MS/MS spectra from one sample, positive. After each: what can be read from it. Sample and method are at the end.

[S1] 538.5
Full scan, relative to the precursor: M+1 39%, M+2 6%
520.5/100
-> Reads as inorganic or metal-containing ion. Estimated probability 0.65. Observed at 5405 s. Collision energy 35.

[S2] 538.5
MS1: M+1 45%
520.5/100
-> Reads as inorganic or metal-containing ion. Estimated probability 0.65. Observed at 5380 s. Collision energy 35.

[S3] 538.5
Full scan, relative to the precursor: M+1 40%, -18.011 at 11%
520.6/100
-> Reads as inorganic or metal-containing ion. Estimated probability 0.65. Observed at 5524 s. Collision energy 35.

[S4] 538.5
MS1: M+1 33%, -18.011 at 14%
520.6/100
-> Reads as inorganic or metal-containing ion. Estimated probability 0.65. Observed at 5434 s. Collision energy 35.

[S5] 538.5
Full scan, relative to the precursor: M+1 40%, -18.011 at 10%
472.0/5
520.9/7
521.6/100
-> Reads as inorganic or metal-containing ion. Estimated probability 0.65. Observed at 5378 s. Collision energy 35.

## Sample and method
Listed for the study as a whole: food metagenome, blank sample
Instrument: LTQ-FT (Thermo Fisher Scientific)
Sample: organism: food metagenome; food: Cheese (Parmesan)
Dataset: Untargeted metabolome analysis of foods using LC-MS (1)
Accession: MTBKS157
